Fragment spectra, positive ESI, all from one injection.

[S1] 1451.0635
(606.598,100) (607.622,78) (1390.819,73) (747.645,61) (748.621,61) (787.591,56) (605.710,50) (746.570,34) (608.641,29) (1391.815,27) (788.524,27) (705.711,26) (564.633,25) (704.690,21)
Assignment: Best ion formula, uncertain: C79H154NO17P2+. This scan alone may not settle the call. Some main peaks are unassigned, so the spectrum may be mixed. It comes off at 3535 s.

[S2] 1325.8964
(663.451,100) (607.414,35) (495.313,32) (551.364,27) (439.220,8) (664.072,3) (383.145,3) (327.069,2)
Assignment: Best ion formula, uncertain: C84H127O8P2+. This ion alone may not settle the call. Some main peaks are unassigned, so the spectrum may be mixed. It comes off at 3528 s.

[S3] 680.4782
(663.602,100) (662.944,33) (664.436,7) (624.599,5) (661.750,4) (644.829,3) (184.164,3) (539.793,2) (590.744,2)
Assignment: Best ion formula, uncertain: C42H67NO4P+. This ion alone may not settle the call. Some main peaks are unassigned, so the spectrum may be mixed. It comes off at 3521 s.

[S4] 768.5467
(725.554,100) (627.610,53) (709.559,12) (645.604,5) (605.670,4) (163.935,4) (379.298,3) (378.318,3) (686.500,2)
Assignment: The ion is C41H80NNaO8P+. This scan alone may not settle the call. Some main peaks are unassigned, so the spectrum may be mixed. It comes off at 3529 s.

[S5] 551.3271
(495.267,100)[C30H40O4P+ (loss of C4H8)] (439.204,80)[C26H32O4P+] (383.142,27)[C22H24O4P+] (296.295,10) (282.280,9) (327.079,4) (551.330,4)[C34H48O4P+ (precursor)] (310.311,3) (268.264,3) (299.306,2) (313.322,2) (281.296,2)
Assignment: [M+H]+ of C34H47O4P; best candidate, uncertain: bis(2,4-ditert-butylphenyl) phenyl phosphate, CC(C)(C)c1ccc(OP(=O)(Oc2ccccc2)Oc2ccc(C(C)(C)C)cc2C(C)(C)C)c(C(C)(C)C)c1. Likely class: Organic phosphoric acids and derivatives. Confidence 0.54. It comes off at 3525 s.
Ranked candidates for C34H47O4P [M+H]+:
  bis(2,4-ditert-butylphenyl) phenyl phosphate, CC(C)(C)c1ccc(OP(=O)(Oc2ccccc2)Oc2ccc(C(C)(C)C)cc2C(C)(C)C)c(C(C)(C)C)c1, p=54%
  something else, p=46%

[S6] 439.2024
(327.079,100)[C18H16O4P+] (383.142,42)[C22H24O4P+ (loss of C4H8)] (328.083,15) (384.145,8) (439.205,6)[C26H32O4P+ (precursor)]
Assignment: Likely formula C26H31O4P ([M+H]+, ion C26H32O4P+). Confidence 0.78. It comes off at 3532 s.
Ranked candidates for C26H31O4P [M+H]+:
  bis(4-tert-butylphenyl) phenyl phosphate, CC(C)(C)c1ccc(OP(=O)(Oc2ccccc2)Oc2ccc(C(C)(C)C)cc2)cc1, p=30%
  bis(2-tert-butylphenyl) phenyl phosphate, CC(C)(C)c1ccccc1OP(=O)(Oc1ccccc1)Oc1ccccc1C(C)(C)C, p=12%
  (2,4-ditert-butylphenyl) diphenyl phosphate, CC(C)(C)c1ccc(OP(=O)(Oc2ccccc2)Oc2ccccc2)c(C(C)(C)C)c1, p=3%
  something else, p=55%

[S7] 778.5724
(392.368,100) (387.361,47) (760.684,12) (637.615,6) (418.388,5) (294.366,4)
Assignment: The ion is C45H81NO7P+. This scan alone may not settle the call. It comes off at 3510 s.

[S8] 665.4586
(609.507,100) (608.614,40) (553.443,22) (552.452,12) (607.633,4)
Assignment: Best ion formula, uncertain: C42H64O4P+. What was isolated is the M+2 isotope of that ion. It comes off at 3522 s.

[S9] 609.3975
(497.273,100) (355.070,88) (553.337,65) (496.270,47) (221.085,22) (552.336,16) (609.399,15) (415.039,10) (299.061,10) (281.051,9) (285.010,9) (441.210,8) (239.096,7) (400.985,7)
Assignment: Likely siloxane background ion. Confidence 0.95. It comes off at 3530 s.

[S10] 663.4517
(495.267,100)[C30H40O4P+] (551.330,81)[C34H48O4P+] (607.392,25)[C38H56O4P+ (loss of C4H8)] (439.204,13)[C26H32O4P+] (663.456,2)[C42H64O4P+ (precursor)]
Assignment: Likely Tris(2,4-di-tert-butylphenyl)phosphate, CC(C)(C)c1ccc(OP(=O)(Oc2ccc(C(C)(C)C)cc2C(C)(C)C)Oc2ccc(C(C)(C)C)cc2C(C)(C)C)c(C(C)(C)C)c1 or a close isomer (C42H63O4P, [M+H]+). Confidence 0.75. It comes off at 3519 s.
Ranked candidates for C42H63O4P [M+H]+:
  Tris(2,4-di-tert-butylphenyl)phosphate, CC(C)(C)c1ccc(OP(=O)(Oc2ccc(C(C)(C)C)cc2C(C)(C)C)Oc2ccc(C(C)(C)C)cc2C(C)(C)C)c(C(C)(C)C)c1, p=40%
  tris(3,5-ditert-butylphenyl) phosphate, CC(C)(C)c1cc(OP(=O)(Oc2cc(C(C)(C)C)cc(C(C)(C)C)c2)Oc2cc(C(C)(C)C)cc(C(C)(C)C)c2)cc(C(C)(C)C)c1, p=4%
  something else, p=56%

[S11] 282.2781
(282.280,100)[C18H36NO+ (precursor)] (247.243,23)[C18H31+ (loss of H2O + NH3)] (265.253,23)[C18H33O+ (loss of NH3)] (97.101,5)[C7H13+] (135.117,5)[C10H15+] (149.133,5)[C11H17+] (111.117,5)[C8H15+] (114.092,5)[C6H12NO+] (128.107,4)[C7H14NO+] (95.086,4)[C7H11+] (163.149,4) (109.101,3)[C8H13+] (142.123,3)[C8H16NO+] (121.101,3)[C9H13+]
Assignment: Tentatively the lipid FA 18:1 amide (C18H35NO, [M+H]+). Confidence 0.61. It comes off at 3534 s.

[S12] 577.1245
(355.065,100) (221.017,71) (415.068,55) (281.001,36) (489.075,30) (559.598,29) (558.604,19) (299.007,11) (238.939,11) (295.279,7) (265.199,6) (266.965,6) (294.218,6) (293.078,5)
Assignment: Likely siloxane background ion. This scan alone may not settle the call. Confidence 0.93. It comes off at 3524 s.

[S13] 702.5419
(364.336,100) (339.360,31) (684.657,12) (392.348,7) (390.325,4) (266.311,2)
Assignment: Best ion formula, uncertain: C39H77NO7P+. This scan alone may not settle the call. Confidence 0.70. It comes off at 3507 s.

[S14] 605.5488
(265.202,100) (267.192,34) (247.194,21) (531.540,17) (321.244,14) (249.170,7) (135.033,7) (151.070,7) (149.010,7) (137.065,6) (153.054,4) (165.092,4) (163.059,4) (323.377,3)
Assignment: The ion is C39H73O4+. This scan alone may not settle the call. Some main peaks are unassigned, so the spectrum may be mixed. It comes off at 3531 s.

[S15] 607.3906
(495.267,100)[C30H40O4P+] (551.330,50)[C34H48O4P+ (loss of C4H8)] (95.085,16)[C7H11+] (439.204,15)[C26H32O4P+] (109.101,12)[C8H13+] (97.101,9)[C7H13+] (266.256,8) (265.253,8)[C18H33O+] (135.117,7)[C10H15+] (607.391,7)[C38H56O4P+ (precursor)] (111.117,7)[C8H15+] (123.117,6)[C9H15+] (121.101,6)[C9H13+] (96.089,4)
Assignment: Likely formula C38H55O4P ([M+H]+, ion C38H56O4P+). Confidence 0.81. It comes off at 3523 s.
Ranked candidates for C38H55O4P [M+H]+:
  CC(C)(C)c1ccc(OP(=O)(Oc2ccc(C(C)(C)C)cc2C(C)(C)C)Oc2ccc(C(C)(C)C)cc2C(C)(C)C)cc1 (in silico), p=15%
  (2-tert-butylphenyl) bis(2,4-ditert-butylphenyl) phosphate, CC(C)(C)c1ccc(OP(=O)(Oc2ccccc2C(C)(C)C)Oc2ccc(C(C)(C)C)cc2C(C)(C)C)c(C(C)(C)C)c1, p=6%
  something else, p=79%

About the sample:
Species: Homo sapiens
Instrument: LTQ Orbitrap Velos
Sample metadata: time: 12 hours; treatment: MERS-CoV delta4b mutant infection; material: Calu-3 2B4 cells; method: lipidomics, positive mode
Project: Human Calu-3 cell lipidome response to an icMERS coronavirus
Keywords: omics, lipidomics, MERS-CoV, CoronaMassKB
